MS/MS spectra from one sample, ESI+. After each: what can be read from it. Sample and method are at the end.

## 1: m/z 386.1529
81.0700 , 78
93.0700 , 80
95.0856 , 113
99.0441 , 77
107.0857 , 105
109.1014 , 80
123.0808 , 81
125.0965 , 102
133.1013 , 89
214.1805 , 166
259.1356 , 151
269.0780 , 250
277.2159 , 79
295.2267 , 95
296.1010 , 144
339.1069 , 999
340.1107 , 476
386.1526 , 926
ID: Fragments with one fitting formula: 133.1013 C10H13+, 125.0965 C8H13O+, 123.0808 C8H11O+, 109.1014 C8H13+, 107.0857 C8H11+, 99.0441 C5H7O2+, 95.0856 C7H11+, 93.0700 C7H9+, 81.0700 C6H9+. No formula scored well. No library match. Retention 240 s.

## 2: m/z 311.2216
81.0700 , 857 <C6H9+>
93.0700 , 724 <C7H9+>
95.0856 , 857 <C7H11+>
99.0805 , 508 <C6H11O+>
105.0701 , 568 <C8H9+>
107.0857 , 901 <C8H11+>
109.1013 , 613 <C8H13+>
119.0858 , 505 <C9H11+>
121.1014 , 718
123.0807 , 915 <C8H11O+>
125.0964 , 999 <C8H13O+>
127.1121 , 984 <C8H15O+>
133.1015 , 560 <C10H13+>
147.1171 , 658 <C11H15+>
149.0963 , 642 <C10H13O+>
155.1068 , 884 <C9H15O2+>
165.1275 , 601 <C11H17O+>
275.2006 , 916 <C18H27O2+ loss of 2 H2O>
ID: Composition C18H31O4+; not identified further. This scan alone may not settle the call. Retention 242 s.

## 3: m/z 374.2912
70.0655 , 520
81.0701 , 695 <C6H9+>
93.0699 , 517 <C7H9+>
95.0856 , 767 <C7H11+>
99.0442 , 471 <C5H7O2+>
107.0857 , 542 <C8H11+>
109.1014 , 443 <C8H13+>
119.0858 , 415 <C9H11+>
123.0807 , 495 <C8H11O+>
125.0963 , 497 <C8H13O+>
133.1015 , 432 <C10H13+>
145.1015 , 328 <C11H13+>
147.1172 , 401 <C11H15+>
155.1069 , 999 <C9H15O2+>
169.0862 , 546 <C9H13O3+>
310.2741 , 541 <C19H36NO2+ loss of CH2O2 + H2O>
355.2636 , 363
357.3113 , 375
ID: Best ion formula, uncertain: C20H40NO5+. This scan alone may not settle the call. Retention 245 s.

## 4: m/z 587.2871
59.0496 , 211 <C3H7O+>
81.0700 , 96 <C6H9+>
83.0493 , 100 <C5H7O+>
99.0441 , 119 <C5H7O2+>
105.0701 , 98 <C8H9+>
107.0857 , 216 <C8H11+>
109.0650 , 104 <C7H9O+>
109.1015 , 142 <C8H13+>
123.0807 , 123 <C8H11O+>
125.0964 , 247 <C8H13O+>
133.1015 , 152 <C10H13+>
143.1070 , 152 <C8H15O2+>
151.1118 , 97 <C10H15O+>
153.0912 , 98 <C9H13O2+>
209.1541 , 118 <C13H21O2+>
299.1391 , 999 <C17H19N2O3+>
300.1429 , 145
587.2875 , 103 <C33H39N4O6+ precursor>
ID: Best ion formula, uncertain: C33H39N4O6+. Class: Tetrapyrroles and derivatives. Retention 251 s.

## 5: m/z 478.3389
60.0448 , 359 <C2H6NO+>
69.0702 , 410 <C5H9+>
74.0603 , 280 <C3H8NO+>
81.0701 , 469 <C6H9+>
84.0445 , 252 <C4H6NO+>
86.0601 , 316 <C4H8NO+>
93.0699 , 407 <C7H9+>
95.0855 , 404 <C7H11+>
97.0286 , 267 <C5H5O2+>
105.0702 , 273 <C8H9+>
107.0857 , 344 <C8H11+>
109.1014 , 300 <C8H13+>
121.1016 , 242
149.0966 , 244 <C10H13O+>
206.1026 , 999 <C8H16NO5+>
340.2847 , 250 <C20H38NO3+>
442.3168 , 283 <C24H44NO6+ loss of 2 H2O>
460.3272 , 417 <C24H46NO7+ loss of H2O>
ID: Best ion formula, uncertain: C24H48NO8+. This scan alone may not settle the call. Retention 267 s.

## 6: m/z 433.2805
69.0702 , 71 <C5H9+>
81.0700 , 60 <C6H9+>
83.0857 , 61 <C6H11+>
89.0598 , 125
95.0856 , 49 <C7H11+>
97.1013 , 41 <C7H13+>
109.1015 , 52 <C8H13+>
125.0964 , 43 <C8H13O+>
133.0863 , 67
137.0462 , 999 <C5H5N4O+>
138.0496 , 55
415.2706 , 200 <C23H35N4O3+ loss of H2O>
433.2827 , 44 <C23H37N4O4+ precursor>
ID: Best ion formula, uncertain: C23H37N4O4+. Retention 271 s.

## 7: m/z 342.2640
69.0703 , 356 <C5H9+>
81.0700 , 391 <C6H9+>
89.0598 , 659
95.0856 , 491 <C7H11+>
97.1015 , 285 <C7H13+>
105.0338 , 274 <C7H5O+>
109.1014 , 483 <C8H13+>
114.1281 , 291 <C7H16N+>
121.1014 , 393
128.1438 , 479 <C8H18N+>
133.0866 , 295
142.1594 , 999 <C9H20N+>
154.1232 , 292 <C9H16NO+>
163.0756 , 476 <C10H11O2+>
200.1653 , 737 <C11H22NO2+>
240.2324 , 843 <C15H30NO+>
291.1952 , 453
309.2063 , 484
ID: Best ion formula, uncertain: C19H36NO4+. Retention 274 s.

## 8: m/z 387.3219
70.0654 , 268 <C4H8N+>
81.0700 , 55 <C6H9+>
89.0598 , 127
93.0700 , 56 <C7H9+>
95.0855 , 84 <C7H11+>
107.0857 , 54 <C8H11+>
115.0868 , 999 <C5H11N2O+>
116.0708 , 88 <C5H10NO2+>
116.0902 , 49
133.0862 , 62
145.1014 , 134 <C11H13+>
268.2631 , 47 <C17H34NO+>
323.2374 , 205
324.2405 , 49
351.2321 , 82
351.3006 , 69 <C21H39N2O2+ loss of 2 H2O>
369.2425 , 84
369.3114 , 100 <C21H41N2O3+ loss of H2O>
ID: Tentatively 3-hydroxyhexadecanoyl ornithine, CCCCCCCCCCCCCC(O)CC(=O)NC(CCCN)C(=O)O or a related isomer (C21H42N2O4, [M+H]+). Class: Carboxylic acids and derivatives. Retention 276 s.
Possible structures for C21H42N2O4 [M+H]+ (probability): 0.16 3-hydroxyhexadecanoyl ornithine, CCCCCCCCCCCCCC(O)CC(=O)NC(CCCN)C(=O)O; 0.84 something else

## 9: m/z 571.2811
59.0496 , 83 <C3H7O+>
81.0700 , 78 <C6H9+>
89.0598 , 69
93.0700 , 67 <C7H9+>
99.0441 , 78 <C5H7O2+>
107.0855 , 74 <C8H11+>
109.1015 , 128 <C8H13+>
112.0757 , 67 <C6H10NO+>
125.0964 , 152 <C8H13O+>
127.1121 , 76 <C8H15O+>
135.0444 , 107 <C8H7O2+>
143.1072 , 111 <C8H15O2+>
151.1120 , 68 <C10H15O+>
162.1124 , 114 <C7H16NO3+>
201.0553 , 732 <C12H9O3+>
202.0585 , 112
286.1439 , 999 <C17H20NO3+>
287.1474 , 200
ID: Best ion formula, uncertain: C34H39N2O6+. Retention 277 s.

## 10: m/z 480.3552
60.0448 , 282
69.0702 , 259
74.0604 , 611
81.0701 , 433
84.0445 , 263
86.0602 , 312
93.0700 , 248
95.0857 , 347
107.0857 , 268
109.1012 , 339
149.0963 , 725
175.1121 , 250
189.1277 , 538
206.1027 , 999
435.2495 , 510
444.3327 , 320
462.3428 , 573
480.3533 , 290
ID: Fragments with one fitting formula: 149.0963 C10H13O+, 109.1012 C8H13+, 107.0857 C8H11+, 95.0857 C7H11+, 93.0700 C7H9+, 86.0602 C4H8NO+, 84.0445 C4H6NO+, 81.0701 C6H9+, 74.0604 C3H8NO+, 69.0702 C5H9+, 60.0448 C2H6NO+. Possible markers: 84.0445 (glutamate or glutamine fragment). No formula scored well. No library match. Retention 278 s.

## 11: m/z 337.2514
81.0701 , 197 <C6H9+>
83.0857 , 136 <C6H11+>
95.0856 , 248 <C7H11+>
107.0857 , 173 <C8H11+>
109.1014 , 185 <C8H13+>
119.0859 , 142 <C9H11+>
121.1013 , 187
133.1016 , 142 <C10H13+>
145.1014 , 174 <C11H13+>
171.1171 , 137 <C13H15+>
209.1329 , 296 <C16H17+>
255.1745 , 210 <C18H23O+ loss of C6H10>
309.2577 , 188 <C23H33+ loss of CO>
319.2426 , 371 <C24H31+ loss of H2O>
320.2252 , 214
320.2459 , 154
321.2904 , 590
337.2535 , 999 <C24H33O+ precursor>
ID: Best ion formula, uncertain: C24H33O+. This scan alone may not settle the call. Retention 280 s.

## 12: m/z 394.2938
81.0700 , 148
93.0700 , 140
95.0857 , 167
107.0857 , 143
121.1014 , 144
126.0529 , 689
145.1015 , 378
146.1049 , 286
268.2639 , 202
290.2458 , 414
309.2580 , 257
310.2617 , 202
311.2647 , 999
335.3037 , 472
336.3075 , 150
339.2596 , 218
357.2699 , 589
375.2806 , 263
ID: Best ion formula, uncertain: C23H40NO4+. This scan alone may not settle the call. Some main peaks are unassigned, so the spectrum may be mixed. Retention 281 s.

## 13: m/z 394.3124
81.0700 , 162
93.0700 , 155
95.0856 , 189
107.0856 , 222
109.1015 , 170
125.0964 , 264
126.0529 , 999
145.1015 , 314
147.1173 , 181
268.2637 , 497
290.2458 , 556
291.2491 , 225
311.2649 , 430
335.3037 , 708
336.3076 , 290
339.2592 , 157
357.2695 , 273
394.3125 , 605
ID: Fragments with one fitting formula: 147.1173 C11H15+, 145.1015 C11H13+, 125.0964 C8H13O+, 109.1015 C8H13+, 107.0856 C8H11+, 95.0856 C7H11+, 93.0700 C7H9+, 81.0700 C6H9+. No formula scored well. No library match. Retention 284 s.

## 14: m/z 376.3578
58.0656 , 176 <C3H8N+>
59.0496 , 64 <C3H7O+>
69.0703 , 48 <C5H9+>
81.0701 , 81 <C6H9+>
91.0542 , 510 <C7H7+>
93.0699 , 60 <C7H9+>
95.0855 , 80 <C7H11+>
107.0856 , 95 <C8H11+>
109.1015 , 78 <C8H13+>
119.0858 , 312 <C9H11+>
121.1014 , 66
125.0963 , 70 <C8H13O+>
133.1015 , 80 <C10H13+>
135.1170 , 56 <C10H15+>
147.1170 , 49 <C11H15+>
284.2950 , 273 <C18H38NO+ loss of C7H8>
285.2978 , 62
376.3576 , 999 <C25H46NO+ precursor>
ID: Ion C25H46NO+, likely [M]+ of C25H46NO; structure open. Retention 285 s.
Possible structures for C25H46NO [M]+ (probability): 0.17 C[N+](C)(CCCCCCCCCCCCCCCCO)Cc1ccccc1 (in silico); 0.83 something else

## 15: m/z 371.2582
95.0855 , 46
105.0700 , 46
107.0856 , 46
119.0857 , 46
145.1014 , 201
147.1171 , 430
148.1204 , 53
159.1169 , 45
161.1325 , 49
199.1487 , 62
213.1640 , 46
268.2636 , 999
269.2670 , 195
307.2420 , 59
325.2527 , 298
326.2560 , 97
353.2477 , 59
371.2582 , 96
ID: Composition C24H35O3+; not identified further. Some main peaks are unassigned, so the spectrum may be mixed. Retention 285 s.

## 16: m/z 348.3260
57.0339 , 110 <C3H5O+>
58.0656 , 163 <C3H8N+>
72.0810 , 98 <C4H10N+>
81.0700 , 86 <C6H9+>
89.0597 , 88
93.0699 , 103 <C7H9+>
117.0701 , 168 <C9H9+>
134.0968 , 127 <C9H12N+>
135.0807 , 879 <C9H11O+>
136.0843 , 115
139.1120 , 99 <C9H15O+>
155.1068 , 80
185.1178 , 83
203.1283 , 115
209.1178 , 237
212.2376 , 305 <C14H30N+>
267.1589 , 190
348.3262 , 999 <C23H42NO+ precursor>
ID: Ion C23H42NO+, likely [M]+ of C23H42NO; structure open. Class: Benzene and substituted derivatives. Retention 289 s.
Possible structures for C23H42NO [M]+ (probability): 0.49 CCCCCCCCCCCC[N+](C)(C)C(C)C(O)c1ccccc1; 0.51 something else

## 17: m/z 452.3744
69.0703 , 156 <C5H9+>
81.0700 , 298 <C6H9+>
89.0598 , 248
95.0856 , 345 <C7H11+>
109.1014 , 288 <C8H13+>
119.0858 , 156 <C9H11+>
140.0685 , 229
145.1015 , 330 <C11H13+>
169.1012 , 168 <C13H13+>
197.1908 , 244 <C13H25O+>
239.1492 , 206
251.1791 , 331
311.2586 , 317 <C19H35O3+>
381.3156 , 509 <C27H41O+ loss of H9NO3>
382.3193 , 158
399.3250 , 306
413.2667 , 999
417.3362 , 163 <C27H45O3+ loss of H2O + NH3>
ID: Ion C27H50NO4+, likely [M+NH4]+ of C27H46O4; structure open. Class: Steroids and steroid derivatives. This scan alone may not settle the call. Retention 291 s.
Possible structures for C27H46O4 [M+NH4]+ (probability): 0.06 CC(CO)CCCC(C)C1CCC2C3C(O)C=C4CC(O)CCC4(C)C3CC(O)C12C; 0.04 5-Cholestene-3beta,7alpha,12alpha,25-tetrol, CC(CCCC(C)(C)O)C1CCC2C3C(O)C=C4CC(O)CCC4(C)C3CC(O)C12C; 0.90 something else

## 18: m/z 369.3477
71.0858 , 55 <C5H11+>
81.0701 , 90 <C6H9+>
83.0493 , 200 <C5H7O+>
84.0809 , 55 <C5H10N+>
95.0856 , 87 <C7H11+>
100.0757 , 947 <C5H10NO+>
101.0792 , 65
107.0856 , 49 <C8H11+>
109.1013 , 56 <C8H13+>
133.1013 , 50 <C10H13+>
145.1015 , 86 <C11H13+>
147.1172 , 229 <C11H15+>
268.2635 , 999 <C17H34NO+>
310.2741 , 607 <C19H36NO2+ loss of C3H9N>
311.2776 , 133
325.2528 , 220
353.2477 , 48
369.3477 , 631 <C22H45N2O2+ precursor>
ID: Composition C22H45N2O2+; not identified further. This scan alone may not settle the call. Retention 293 s.

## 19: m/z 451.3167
60.0448 , 279 <C2H6NO+>
61.0401 , 999
81.0700 , 268 <C6H9+>
93.0700 , 180 <C7H9+>
95.0857 , 306 <C7H11+>
100.0757 , 545 <C5H10NO+>
107.0857 , 167 <C8H11+>
109.1015 , 193 <C8H13+>
140.0687 , 178
145.1014 , 159 <C11H13+>
197.1902 , 250 <C13H25O+>
311.2582 , 265 <C19H35O3+>
337.2528 , 158 <C24H33O+>
355.2634 , 509 <C24H35O2+ loss of CH8N2O3>
356.2666 , 151
357.2793 , 154 <C24H37O2+ loss of CH6N2O3>
373.2741 , 212 <C24H37O3+ loss of CH6N2O2>
399.3260 , 172
ID: Best ion formula, uncertain: C25H43N2O5+. Retention 299 s.

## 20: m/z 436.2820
67.0546 , 193 <C5H7+>
69.0701 , 298 <C5H9+>
81.0700 , 415 <C6H9+>
83.0857 , 276 <C6H11+>
93.0699 , 187 <C7H9+>
95.0855 , 441 <C7H11+>
98.9842 , 183 <H4O4P+>
107.0857 , 143 <C8H11+>
109.1014 , 437 <C8H13+>
121.1014 , 184
123.1172 , 143 <C9H15+>
135.1172 , 178 <C10H15+>
264.2688 , 975 <C18H34N+>
265.2721 , 214
282.2793 , 999 <C18H36NO+>
283.2825 , 191
418.2718 , 435 <C21H41NO5P+ loss of H2O>
436.2821 , 493 <C21H43NO6P+ precursor>
ID: Best ion formula, uncertain: C21H43NO6P+. Another ion of the same compound would help confirm this. Retention 304 s.

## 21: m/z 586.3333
57.0340 , 125 <C3H5O+>
57.0704 , 140 <C4H9+>
67.0546 , 73 <C5H7+>
71.0859 , 134 <C5H11+>
75.0444 , 73 <C3H7O2+>
81.0701 , 77 <C6H9+>
85.1013 , 77 <C6H13+>
86.0602 , 110 <C4H8NO+>
89.0598 , 190 <C4H9O2+>
95.0856 , 82 <C7H11+>
122.0603 , 388 <C7H8NO+>
133.0862 , 142 <C6H13O3+>
140.0710 , 252 <C7H10NO2+>
158.0813 , 605 <C7H12NO3+>
176.0918 , 197 <C7H14NO4+>
220.0368 , 148 <C7H11NO5P+>
313.2740 , 999 <C19H37O3+>
314.2774 , 141
ID: Best ion formula, uncertain: C26H53NO11P+. Retention 309 s.

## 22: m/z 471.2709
57.0340 , 45 <C3H5O+>
57.0704 , 170 <C4H9+>
69.0702 , 82 <C5H9+>
71.0858 , 151 <C5H11+>
81.0700 , 105 <C6H9+>
83.0856 , 58 <C6H11+>
85.1013 , 87 <C6H13+>
93.0700 , 58 <C7H9+>
95.0857 , 150 <C7H11+>
98.9844 , 65 <H4O4P+>
107.0857 , 46 <C8H11+>
109.1015 , 84 <C8H13+>
123.1171 , 47 <C9H15+>
147.1172 , 46 <C11H15+>
155.0105 , 178 <C3H8O5P+>
299.2582 , 999 <C18H35O3+>
300.2617 , 235
435.2510 , 64 <C21H40O7P+ loss of 2 H2O>
ID: Likely the lipid LPG 15:0 (C21H43O9P, [M+H]+). Retention 310 s.

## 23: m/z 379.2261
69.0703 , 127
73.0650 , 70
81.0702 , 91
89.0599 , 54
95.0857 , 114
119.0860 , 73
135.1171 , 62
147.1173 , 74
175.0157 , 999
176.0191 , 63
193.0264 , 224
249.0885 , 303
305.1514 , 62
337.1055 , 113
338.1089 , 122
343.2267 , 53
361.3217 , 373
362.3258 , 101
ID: Fragments with one fitting formula: 147.1173 C11H15+, 135.1171 C10H15+, 119.0860 C9H11+, 95.0857 C7H11+, 89.0599 C4H9O2+, 81.0702 C6H9+, 73.0650 C4H9O+, 69.0703 C5H9+. No formula scored well. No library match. Retention 314 s.

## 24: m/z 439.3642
57.0704 , 160 <C4H9+>
67.0546 , 168 <C5H7+>
69.0702 , 210 <C5H9+>
70.0655 , 316 <C4H8N+>
81.0701 , 250 <C6H9+>
83.0858 , 157 <C6H11+>
89.0598 , 262
90.9766 , 337
93.0700 , 146 <C7H9+>
95.0856 , 207 <C7H11+>
97.1012 , 152 <C7H13+>
109.1015 , 227 <C8H13+>
116.0708 , 155 <C5H10NO2+>
121.1015 , 181
155.0108 , 354
158.0925 , 537 <C6H12N3O2+>
175.1193 , 187 <C6H15N4O2+>
439.3643 , 999 <C24H47N4O3+ precursor>
ID: Likely the lipid FA 18:1 amide of arginine (C24H46N4O3, [M+H]+). Retention 318 s.

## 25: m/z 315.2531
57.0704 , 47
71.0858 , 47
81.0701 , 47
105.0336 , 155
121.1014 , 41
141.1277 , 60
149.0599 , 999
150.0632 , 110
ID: Composition C18H35O4+; not identified further. Retention 320 s.

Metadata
Source: Homo sapiens
Instrument: Q Exactive
Study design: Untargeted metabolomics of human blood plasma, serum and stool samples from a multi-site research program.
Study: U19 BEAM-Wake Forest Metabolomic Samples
Tags: Serum, Plasma, Fecal
